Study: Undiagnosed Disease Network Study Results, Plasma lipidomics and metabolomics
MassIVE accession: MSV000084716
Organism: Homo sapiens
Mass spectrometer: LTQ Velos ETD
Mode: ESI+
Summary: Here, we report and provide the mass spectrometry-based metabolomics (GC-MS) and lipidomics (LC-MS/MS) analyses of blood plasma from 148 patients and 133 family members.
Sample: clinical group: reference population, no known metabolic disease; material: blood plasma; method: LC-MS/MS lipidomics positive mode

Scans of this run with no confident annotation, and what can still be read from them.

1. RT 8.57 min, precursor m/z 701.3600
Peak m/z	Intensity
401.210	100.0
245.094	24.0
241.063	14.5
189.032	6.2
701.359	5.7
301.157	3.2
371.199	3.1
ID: Best ion formula, uncertain: C35H59O10P2+. (p = 0.75)

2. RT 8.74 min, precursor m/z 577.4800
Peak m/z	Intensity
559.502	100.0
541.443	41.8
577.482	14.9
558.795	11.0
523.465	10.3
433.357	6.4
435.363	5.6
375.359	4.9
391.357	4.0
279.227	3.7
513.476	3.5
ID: The ion is C36H65O5+. This scan alone may not settle the call. Some main peaks are unassigned, so the spectrum may be mixed.

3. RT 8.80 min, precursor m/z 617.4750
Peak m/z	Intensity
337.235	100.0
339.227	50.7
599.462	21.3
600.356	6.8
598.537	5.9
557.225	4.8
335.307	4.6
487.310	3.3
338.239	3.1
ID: Best ion formula, uncertain: C36H66NaO6+. (p = 0.66)

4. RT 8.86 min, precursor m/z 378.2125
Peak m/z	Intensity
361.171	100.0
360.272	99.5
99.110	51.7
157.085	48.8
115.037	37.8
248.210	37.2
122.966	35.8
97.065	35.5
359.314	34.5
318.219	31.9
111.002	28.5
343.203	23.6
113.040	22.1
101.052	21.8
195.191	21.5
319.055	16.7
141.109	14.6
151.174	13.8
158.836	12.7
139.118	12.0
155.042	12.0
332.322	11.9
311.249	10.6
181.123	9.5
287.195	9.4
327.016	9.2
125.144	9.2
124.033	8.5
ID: Best ion formula, uncertain: C17H32NO8+. This scan alone may not settle the call. Some main peaks are unassigned, so the spectrum may be mixed.

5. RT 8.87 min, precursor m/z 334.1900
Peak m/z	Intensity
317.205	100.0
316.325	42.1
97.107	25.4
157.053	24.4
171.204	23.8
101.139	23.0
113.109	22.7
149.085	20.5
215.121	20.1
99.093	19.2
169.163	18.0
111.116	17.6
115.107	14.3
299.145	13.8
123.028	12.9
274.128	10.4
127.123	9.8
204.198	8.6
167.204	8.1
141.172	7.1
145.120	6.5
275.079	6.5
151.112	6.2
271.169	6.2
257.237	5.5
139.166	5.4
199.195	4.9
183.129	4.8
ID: Small ions: 151.112 C10H15O+, 127.123 C7H15N2+.

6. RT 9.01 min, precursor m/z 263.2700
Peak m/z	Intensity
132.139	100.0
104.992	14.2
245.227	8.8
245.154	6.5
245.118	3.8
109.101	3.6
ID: Best ion formula, uncertain: C14H35N2O2+. (p = 0.74)

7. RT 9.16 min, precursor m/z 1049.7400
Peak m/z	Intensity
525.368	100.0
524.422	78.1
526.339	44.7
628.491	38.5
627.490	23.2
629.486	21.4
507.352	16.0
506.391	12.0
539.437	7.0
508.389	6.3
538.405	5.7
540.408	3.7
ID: Best ion formula, uncertain: C52H109N2O14P2+. What was isolated is the M+2 isotope of that ion.

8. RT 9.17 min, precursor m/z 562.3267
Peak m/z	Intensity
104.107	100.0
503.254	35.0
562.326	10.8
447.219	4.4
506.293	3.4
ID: A weak lead: LPC 18:0, C26H54NO7P, [M+K]+. (p = 0.69)

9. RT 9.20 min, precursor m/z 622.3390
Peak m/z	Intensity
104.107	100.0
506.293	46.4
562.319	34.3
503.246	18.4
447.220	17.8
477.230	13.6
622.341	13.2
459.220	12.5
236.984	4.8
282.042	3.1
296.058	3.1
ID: Losses from the precursor: C2H4O2 to 562.319. Small ions: 104.107 C5H14NO+. Often a marker: 104.107 (choline); isomers are possible.

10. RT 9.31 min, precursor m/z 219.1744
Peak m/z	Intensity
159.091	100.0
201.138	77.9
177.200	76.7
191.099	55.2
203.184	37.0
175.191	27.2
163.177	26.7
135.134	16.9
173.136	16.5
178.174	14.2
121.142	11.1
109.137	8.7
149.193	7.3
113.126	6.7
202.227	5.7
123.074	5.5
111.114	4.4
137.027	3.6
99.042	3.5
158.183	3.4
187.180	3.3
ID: The ion is C15H23O+. This scan alone may not settle the call. Some main peaks are unassigned, so the spectrum may be mixed.

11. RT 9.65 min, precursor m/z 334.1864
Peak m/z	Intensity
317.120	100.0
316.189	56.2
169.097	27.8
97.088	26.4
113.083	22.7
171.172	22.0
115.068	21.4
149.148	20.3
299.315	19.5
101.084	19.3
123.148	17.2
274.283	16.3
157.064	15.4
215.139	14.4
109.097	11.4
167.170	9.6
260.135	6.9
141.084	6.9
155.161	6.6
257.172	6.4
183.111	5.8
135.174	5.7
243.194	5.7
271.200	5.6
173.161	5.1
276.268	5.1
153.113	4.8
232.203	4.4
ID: The ion is C15H28NO7+. This scan alone may not settle the call. Some main peaks are unassigned, so the spectrum may be mixed.

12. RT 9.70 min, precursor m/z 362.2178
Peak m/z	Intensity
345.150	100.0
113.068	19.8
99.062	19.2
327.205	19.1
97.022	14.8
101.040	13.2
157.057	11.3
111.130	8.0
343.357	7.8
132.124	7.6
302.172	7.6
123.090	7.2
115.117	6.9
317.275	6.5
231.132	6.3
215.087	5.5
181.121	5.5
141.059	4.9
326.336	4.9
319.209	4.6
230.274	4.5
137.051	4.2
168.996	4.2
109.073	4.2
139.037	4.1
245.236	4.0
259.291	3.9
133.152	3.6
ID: The ion is C17H32NO7+. This scan alone may not settle the call. Some main peaks are unassigned, so the spectrum may be mixed.

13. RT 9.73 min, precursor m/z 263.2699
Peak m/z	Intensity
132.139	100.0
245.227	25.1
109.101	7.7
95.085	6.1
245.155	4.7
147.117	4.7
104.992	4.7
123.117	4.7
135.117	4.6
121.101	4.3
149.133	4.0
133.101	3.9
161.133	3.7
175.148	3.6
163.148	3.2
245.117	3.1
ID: Fragment formulas: 132.139 C7H18NO+, 109.101 C8H13+, 95.085 C7H11+. Best ion formula, uncertain: C14H35N2O2+. (p = 0.74)

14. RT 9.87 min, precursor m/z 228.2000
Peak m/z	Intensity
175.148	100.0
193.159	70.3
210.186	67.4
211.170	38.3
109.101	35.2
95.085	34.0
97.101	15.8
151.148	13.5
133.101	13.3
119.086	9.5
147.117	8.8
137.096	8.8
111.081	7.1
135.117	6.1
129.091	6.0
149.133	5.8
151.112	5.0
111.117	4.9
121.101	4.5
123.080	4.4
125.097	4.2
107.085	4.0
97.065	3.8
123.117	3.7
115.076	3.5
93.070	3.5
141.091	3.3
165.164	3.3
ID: No confident match or formula.

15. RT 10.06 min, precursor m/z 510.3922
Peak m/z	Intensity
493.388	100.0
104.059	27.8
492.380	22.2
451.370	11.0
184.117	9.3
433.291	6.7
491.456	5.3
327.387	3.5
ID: Best ion formula, uncertain: C26H57NO6P+. (p = 0.76)

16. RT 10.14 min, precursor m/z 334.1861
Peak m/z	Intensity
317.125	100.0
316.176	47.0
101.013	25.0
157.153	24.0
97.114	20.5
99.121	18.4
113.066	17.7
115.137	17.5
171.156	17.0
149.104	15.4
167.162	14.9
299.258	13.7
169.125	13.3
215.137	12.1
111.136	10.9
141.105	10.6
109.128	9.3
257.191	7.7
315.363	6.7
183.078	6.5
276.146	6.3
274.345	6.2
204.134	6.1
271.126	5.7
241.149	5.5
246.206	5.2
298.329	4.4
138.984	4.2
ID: The ion is C15H28NO7+. This scan alone may not settle the call. Some main peaks are unassigned, so the spectrum may be mixed.

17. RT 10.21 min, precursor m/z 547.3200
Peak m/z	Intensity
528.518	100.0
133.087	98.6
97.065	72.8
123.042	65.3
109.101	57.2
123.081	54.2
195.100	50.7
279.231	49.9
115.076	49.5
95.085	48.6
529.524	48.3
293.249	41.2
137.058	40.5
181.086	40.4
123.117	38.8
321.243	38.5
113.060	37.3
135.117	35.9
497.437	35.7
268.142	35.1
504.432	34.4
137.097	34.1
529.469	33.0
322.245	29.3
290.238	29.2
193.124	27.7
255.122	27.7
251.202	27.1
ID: Small ions: 133.087 C6H13O3+, 123.081 C8H11O+, 109.101 C8H13+. Often a marker: 133.087 (polyethylene glycol unit); isomers are possible.

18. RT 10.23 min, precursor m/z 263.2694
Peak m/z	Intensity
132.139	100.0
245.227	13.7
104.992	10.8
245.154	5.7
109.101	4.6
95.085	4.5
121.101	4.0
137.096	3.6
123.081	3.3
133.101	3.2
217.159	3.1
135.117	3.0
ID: Best ion formula, uncertain: C14H35N2O2+. (p = 0.74)

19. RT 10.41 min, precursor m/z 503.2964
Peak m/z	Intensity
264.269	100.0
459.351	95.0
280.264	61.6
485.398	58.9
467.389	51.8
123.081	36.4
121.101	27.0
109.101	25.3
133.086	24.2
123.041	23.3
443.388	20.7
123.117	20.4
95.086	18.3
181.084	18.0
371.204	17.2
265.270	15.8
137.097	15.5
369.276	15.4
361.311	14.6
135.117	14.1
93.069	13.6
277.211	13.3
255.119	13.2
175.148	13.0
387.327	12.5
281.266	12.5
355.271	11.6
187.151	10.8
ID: Best ion formula, uncertain: C27H44NaO7+. This scan alone may not settle the call.
